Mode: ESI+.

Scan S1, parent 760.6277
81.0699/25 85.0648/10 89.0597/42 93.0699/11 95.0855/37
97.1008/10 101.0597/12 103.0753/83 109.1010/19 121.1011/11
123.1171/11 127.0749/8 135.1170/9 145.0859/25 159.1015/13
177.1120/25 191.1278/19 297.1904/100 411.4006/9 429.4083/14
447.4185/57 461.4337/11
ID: Best ion formula, uncertain: C43H86NO9+. Estimated probability 0.63. RT 10.7 min.
Fragment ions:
  297.1904 C13H29O7+
  191.1278 C9H19O4+
  159.1015 C8H15O3+
  145.0859 C7H13O3+
  135.1170 C10H15+
  127.0749 C7H11O2+
  123.1171 C9H15+
  121.1011 C9H13+
  109.1010 C8H13+
  103.0753 C5H11O2+
  101.0597 C5H9O2+
  97.1008 C7H13+
  95.0855 C7H11+
  93.0699 C7H9+
  85.0648 C5H9O+
  81.0699 C6H9+

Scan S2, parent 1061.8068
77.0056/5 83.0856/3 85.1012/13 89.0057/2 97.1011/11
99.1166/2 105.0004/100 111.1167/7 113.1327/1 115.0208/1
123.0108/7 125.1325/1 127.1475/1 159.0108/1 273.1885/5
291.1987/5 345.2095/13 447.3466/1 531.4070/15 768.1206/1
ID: Best ion formula, uncertain: C60H117O10S2+. Estimated probability 0.58. RT 10.4 min.
Fragment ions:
  345.2095 C18H33O4S+
  291.1987 C15H31O3S+
  273.1885 C15H29O2S+
  123.0108 C3H7O3S+
  111.1167 C8H15+
  105.0004 C3H5O2S+
  97.1011 C7H13+
  85.1012 C6H13+
  77.0056 C2H5OS+
Candidates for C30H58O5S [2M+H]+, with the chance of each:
  Didodecyl 3,3'-sulphinylbispropionate, CCCCCCCCCCCCOC(=O)CC[S+]([O-])CCC(=O)OCCCCCCCCCCCC 0.30
  other 0.70

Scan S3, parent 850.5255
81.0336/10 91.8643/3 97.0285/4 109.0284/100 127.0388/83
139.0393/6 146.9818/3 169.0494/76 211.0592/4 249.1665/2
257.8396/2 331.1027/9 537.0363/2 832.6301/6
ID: By mass alone: 139.0393 C7H7O3+, 127.0388 C6H7O3+, 109.0284 C6H5O2+, 81.0336 C5H5O+. RT 9.7 min.

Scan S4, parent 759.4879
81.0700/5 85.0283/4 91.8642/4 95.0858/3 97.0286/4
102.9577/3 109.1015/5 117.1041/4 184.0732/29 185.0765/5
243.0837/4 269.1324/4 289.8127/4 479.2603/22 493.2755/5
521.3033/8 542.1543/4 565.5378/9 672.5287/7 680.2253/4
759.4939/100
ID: By mass alone: 109.1015 C8H13+, 97.0286 C5H5O2+, 95.0858 C7H11+, 85.0283 C4H5O2+, 81.0700 C6H9+. RT 9.8 min.

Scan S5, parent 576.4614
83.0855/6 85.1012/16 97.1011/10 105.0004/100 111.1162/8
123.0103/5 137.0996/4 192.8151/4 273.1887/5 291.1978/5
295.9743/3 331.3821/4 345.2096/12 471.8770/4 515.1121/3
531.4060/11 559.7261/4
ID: By mass alone: 111.1162 C8H15+, 97.1011 C7H13+, 85.1012 C6H13+, 83.0855 C6H11+. RT 10.5 min.

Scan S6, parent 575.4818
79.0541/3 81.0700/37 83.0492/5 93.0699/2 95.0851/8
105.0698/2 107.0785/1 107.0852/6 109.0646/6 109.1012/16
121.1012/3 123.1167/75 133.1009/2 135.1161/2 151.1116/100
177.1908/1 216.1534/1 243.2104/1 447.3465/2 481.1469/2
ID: Candidate ion formulas, none certain: C40H63O2+ (89% of fragment height). Under C40H63O2+: peaks explained: 151.1116 C10H15O+, 123.1167 C9H15+, 109.1012 C8H13+, 109.0646 C7H9O+, 107.0852 C8H11+, 95.0851 C7H11+, 83.0492 C5H7O+, 81.0700 C6H9+. RT 11.1 min.

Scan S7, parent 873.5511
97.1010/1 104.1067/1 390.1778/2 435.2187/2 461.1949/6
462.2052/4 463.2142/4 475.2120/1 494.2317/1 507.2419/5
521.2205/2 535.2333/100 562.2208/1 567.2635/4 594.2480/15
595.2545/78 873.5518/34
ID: Ion C54H73N4O6+, likely [M+H]+ of C54H72N4O6; structure open. Class: Tetrapyrroles and derivatives. Estimated probability 0.83. RT 10.0 min.
Fragment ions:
  873.5518 C54H73N4O6+ (precursor)
  595.2545 C34H35N4O6+
  594.2480 C34H34N4O6+•
  535.2333 C32H31N4O4+
  462.2052 C31H28NO3+
Candidates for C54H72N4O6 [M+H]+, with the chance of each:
  CCC1=C(C)c2cc3[nH]c(cc4nc(c5c6[nH]c(cc1n2)c(C)c6C(=O)C5C(=O)OC)C(CCC(=O)OCC=C(C)CCCC(C)CCCC(C)CCCC(C)C)C4C)c(C)c3C=O 0.30
  C=CC1=C(C)C2=NC1=CC1=NC(=CC3=C(C)C4=C(O)C(O)(C(=O)OC)C(=C5NC(=C2)CC5CCC(=O)OCC=C(C)CCCC(C)CCCC(C)CCCC(C)C)C4=N3)C(CC)=C1C 0.05
  other 0.65

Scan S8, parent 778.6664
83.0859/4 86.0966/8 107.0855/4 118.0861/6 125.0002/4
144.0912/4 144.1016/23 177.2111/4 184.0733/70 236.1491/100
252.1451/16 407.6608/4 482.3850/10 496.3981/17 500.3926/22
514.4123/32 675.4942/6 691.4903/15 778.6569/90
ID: By mass alone: 118.0861 C5H12NO2+, 86.0966 C5H12N+. RT 10.0 min.

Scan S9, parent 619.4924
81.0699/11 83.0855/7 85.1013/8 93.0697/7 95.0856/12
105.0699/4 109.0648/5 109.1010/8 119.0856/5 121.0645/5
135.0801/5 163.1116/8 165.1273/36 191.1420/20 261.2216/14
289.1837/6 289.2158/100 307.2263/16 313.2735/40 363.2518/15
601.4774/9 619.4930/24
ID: Best ion formula, uncertain: C38H67O6+. Estimated probability 0.66. RT 10.3 min.
Fragment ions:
  619.4930 C38H67O6+ (precursor)
  363.2518 C22H35O4+
  313.2735 C19H37O3+
  307.2263 C19H31O3+
  289.2158 C19H29O2+
  261.2216 C18H29O+
  191.1420 C13H19O+
  165.1273 C11H17O+
  163.1116 C11H15O+
  135.0801 C9H11O+
  121.0645 C8H9O+
  119.0856 C9H11+
  109.1010 C8H13+
  109.0648 C7H9O+
  105.0699 C8H9+
  95.0856 C7H11+
  93.0697 C7H9+
  85.1013 C6H13+
  83.0855 C6H11+
  81.0699 C6H9+

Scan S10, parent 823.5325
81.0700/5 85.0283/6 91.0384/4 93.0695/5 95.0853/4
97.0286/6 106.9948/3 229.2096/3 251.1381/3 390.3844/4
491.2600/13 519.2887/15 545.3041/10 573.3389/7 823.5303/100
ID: By mass alone: 97.0286 C5H5O2+, 95.0853 C7H11+, 93.0695 C7H9+, 91.0384 C3H7O3+, 85.0283 C4H5O2+, 81.0700 C6H9+. RT 10.2 min.

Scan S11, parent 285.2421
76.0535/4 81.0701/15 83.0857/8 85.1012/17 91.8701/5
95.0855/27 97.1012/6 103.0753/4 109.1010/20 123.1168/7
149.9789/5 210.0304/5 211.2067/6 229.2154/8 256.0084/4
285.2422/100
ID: Tentatively the lipid MG 14:0 (C17H34O4, [M+H-H2O]+). Estimated probability 0.67. RT 9.6 min.
Fragment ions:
  285.2422 C17H33O3+ (precursor)
  229.2154 C14H29O2+ (loss of C3H4O)
  123.1168 C9H15+ (loss of C8H18O3)
  109.1010 C8H13+ (loss of C9H20O3)
  103.0753 C5H11O2+ (loss of C12H22O)
  97.1012 C7H13+ (loss of C10H20O3)
  95.0855 C7H11+ (loss of C10H22O3)
  85.1012 C6H13+
  83.0857 C6H11+
  81.0701 C6H9+

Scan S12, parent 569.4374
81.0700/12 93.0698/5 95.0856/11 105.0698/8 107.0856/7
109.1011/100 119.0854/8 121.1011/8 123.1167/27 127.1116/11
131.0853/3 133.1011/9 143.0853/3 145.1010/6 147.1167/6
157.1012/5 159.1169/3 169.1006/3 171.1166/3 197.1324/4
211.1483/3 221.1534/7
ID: Ion formula C40H57O2+; adduct and structure open. Class: Prenol lipids. A better scan would help confirm this. Estimated probability 0.96. RT 10.5 min.
Fragment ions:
  221.1534 C14H21O2+
  157.1012 C12H13+
  147.1167 C11H15+
  145.1010 C11H13+
  133.1011 C10H13+
  127.1116 C8H15O+
  123.1167 C9H15+
  121.1011 C9H13+
  119.0854 C9H11+
  109.1011 C8H13+
  107.0856 C8H11+
  105.0698 C8H9+
  95.0856 C7H11+
  93.0698 C7H9+
  81.0700 C6H9+

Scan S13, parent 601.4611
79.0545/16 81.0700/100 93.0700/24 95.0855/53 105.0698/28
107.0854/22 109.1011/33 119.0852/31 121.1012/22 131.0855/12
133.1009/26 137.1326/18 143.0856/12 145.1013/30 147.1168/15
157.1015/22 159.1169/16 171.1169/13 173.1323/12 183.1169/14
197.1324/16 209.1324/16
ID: Candidate ion formulas, none certain: C41H61O3+ (100% of fragment height); C34H66O6P+ (100% of fragment height); C33H65N2O5S+ (100% of fragment height). The first would be C41H60O3 as [M+H]+. Under C41H61O3+: peaks explained: 209.1324 C16H17+, 197.1324 C15H17+, 183.1169 C14H15+, 173.1323 C13H17+, 171.1169 C13H15+, 159.1169 C12H15+, 157.1015 C12H13+, 147.1168 C11H15+, 145.1013 C11H13+, 143.0856 C11H11+, 137.1326 C10H17+, 133.1009 C10H13+, 131.0855 C10H11+, 121.1012 C9H13+, 119.0852 C9H11+, 109.1011 C8H13+, 107.0854 C8H11+, 105.0698 C8H9+, 95.0855 C7H11+, 93.0700 C7H9+, 81.0700 C6H9+, 79.0545 C6H7+. RT 10.1 min.

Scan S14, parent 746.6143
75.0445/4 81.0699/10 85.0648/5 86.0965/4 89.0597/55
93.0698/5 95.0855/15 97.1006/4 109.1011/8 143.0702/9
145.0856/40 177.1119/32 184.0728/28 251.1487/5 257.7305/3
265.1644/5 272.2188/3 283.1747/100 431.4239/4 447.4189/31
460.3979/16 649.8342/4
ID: Best ion formula, uncertain: C42H84NO9+. Estimated probability 0.63. RT 10.2 min.
Fragment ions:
  460.3979 C26H54NO5+
  283.1747 C12H27O7+
  265.1644 C12H25O6+
  251.1487 C11H23O6+
  184.0728 C9H12O4+•
  145.0856 C7H13O3+
  143.0702 C7H11O3+
  109.1011 C8H13+
  95.0855 C7H11+
  93.0698 C7H9+
  85.0648 C5H9O+
  81.0699 C6H9+

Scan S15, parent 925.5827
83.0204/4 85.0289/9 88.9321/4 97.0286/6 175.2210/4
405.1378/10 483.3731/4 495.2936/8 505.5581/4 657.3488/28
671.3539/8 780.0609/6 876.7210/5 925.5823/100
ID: By mass alone: 97.0286 C5H5O2+, 85.0289 C4H5O2+. RT 10.2 min.

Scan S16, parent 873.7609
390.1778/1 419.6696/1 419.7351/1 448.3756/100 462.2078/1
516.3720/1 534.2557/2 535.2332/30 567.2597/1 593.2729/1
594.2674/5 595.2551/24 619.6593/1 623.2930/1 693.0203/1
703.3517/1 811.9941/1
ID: Ion C52H102N2NaO6+, likely [2M+Na]+ of C26H51NO3; structure open. Another ion of the same compound would help confirm this. Estimated probability 0.90. RT 9.7 min.
Fragment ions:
  448.3756 C26H51NNaO3+

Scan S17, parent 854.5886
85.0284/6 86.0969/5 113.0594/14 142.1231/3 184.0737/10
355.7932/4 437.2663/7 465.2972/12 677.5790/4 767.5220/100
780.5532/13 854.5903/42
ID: Best ion formula, uncertain: C52H81NNaO7+. RT 10.2 min.
Fragment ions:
  854.5903 C52H81NNaO7+ (precursor)
  465.2972 C28H42NaO4+
  437.2663 C26H38NaO4+
  184.0737 C10H11NNaO+
  113.0594 C6H9O2+
  86.0969 C5H12N+
  85.0284 C4H5O2+

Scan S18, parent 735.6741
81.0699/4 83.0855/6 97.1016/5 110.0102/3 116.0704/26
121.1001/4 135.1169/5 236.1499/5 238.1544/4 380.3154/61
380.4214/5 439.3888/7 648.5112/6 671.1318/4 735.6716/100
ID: By mass alone: 135.1169 C10H15+, 116.0704 C5H10NO2+, 97.1016 C7H13+, 83.0855 C6H11+, 81.0699 C6H9+. RT 11.0 min.

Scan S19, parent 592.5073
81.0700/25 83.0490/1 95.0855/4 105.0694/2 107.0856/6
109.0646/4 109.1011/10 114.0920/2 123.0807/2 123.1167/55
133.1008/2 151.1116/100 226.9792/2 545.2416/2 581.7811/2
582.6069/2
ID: Candidate ion formulas, none certain: C40H66NO2+ (88% of fragment height). Under C40H66NO2+: peaks explained: 151.1116 C10H15O+, 123.1167 C9H15+, 109.1011 C8H13+, 109.0646 C7H9O+, 107.0856 C8H11+, 81.0700 C6H9+. RT 11.1 min.

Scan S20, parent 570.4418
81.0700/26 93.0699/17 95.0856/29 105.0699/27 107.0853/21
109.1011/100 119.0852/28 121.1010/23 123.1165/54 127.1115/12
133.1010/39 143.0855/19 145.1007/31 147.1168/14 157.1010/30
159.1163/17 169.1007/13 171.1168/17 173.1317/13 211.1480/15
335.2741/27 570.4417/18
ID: Candidate ion formulas, none certain: C38H56N3O+ (100% of fragment height). By mass alone: 173.1317 C13H17+, 171.1168 C13H15+, 169.1007 C13H13+, 159.1163 C12H15+, 157.1010 C12H13+, 147.1168 C11H15+, 145.1007 C11H13+, 143.0855 C11H11+, 133.1010 C10H13+, 127.1115 C8H15O+, 123.1165 C9H15+, 121.1010 C9H13+, 119.0852 C9H11+, 109.1011 C8H13+, 107.0853 C8H11+, 105.0699 C8H9+, 95.0856 C7H11+, 93.0699 C7H9+, 81.0700 C6H9+. RT 11.0 min.

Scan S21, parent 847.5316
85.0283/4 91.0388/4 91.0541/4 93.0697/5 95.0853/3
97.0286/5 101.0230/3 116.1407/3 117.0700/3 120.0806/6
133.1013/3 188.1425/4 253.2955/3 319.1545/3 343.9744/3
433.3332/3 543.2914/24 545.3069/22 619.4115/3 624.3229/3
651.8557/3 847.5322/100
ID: By mass alone: 133.1013 C10H13+, 120.0806 C8H10N+, 117.0700 C9H9+, 101.0230 C4H5O3+, 97.0286 C5H5O2+, 95.0853 C7H11+, 93.0697 C7H9+, 91.0541 C7H7+, 91.0388 C3H7O3+, 85.0283 C4H5O2+. RT 10.0 min.

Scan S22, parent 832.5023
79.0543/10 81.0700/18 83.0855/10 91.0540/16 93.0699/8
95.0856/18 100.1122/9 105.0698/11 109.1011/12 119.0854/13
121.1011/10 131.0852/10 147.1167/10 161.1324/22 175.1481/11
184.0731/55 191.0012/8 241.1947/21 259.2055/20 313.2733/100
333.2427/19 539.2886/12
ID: By mass alone: 161.1324 C12H17+, 147.1167 C11H15+, 131.0852 C10H11+, 121.1011 C9H13+, 119.0854 C9H11+, 109.1011 C8H13+, 105.0698 C8H9+, 100.1122 C6H14N+, 95.0856 C7H11+, 93.0699 C7H9+, 91.0540 C7H7+, 83.0855 C6H11+, 81.0700 C6H9+, 79.0543 C6H7+. RT 9.7 min.

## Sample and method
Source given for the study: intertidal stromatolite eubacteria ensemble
Acquired on: Q Exactive
Study design: Stromatolite substrate cores from an intertidal barrage pool were sampled in triplicate at flagged sites over two days, with a few samples from a second site. The study profiles metabolites by depth in the core and by pool region, paired with water DOM samples.
Preparation in this study: Dried or wet substrate cores extracted with 100% methanol; reverse-phase C18 LC-MS/MS on Q Exactive, positive ESI.
Time: day 2
Extract: methanol (100%)
Material: stromatolite substrate core
Setting: Middle of pool
Method: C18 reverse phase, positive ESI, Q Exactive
Core depth: top
Project: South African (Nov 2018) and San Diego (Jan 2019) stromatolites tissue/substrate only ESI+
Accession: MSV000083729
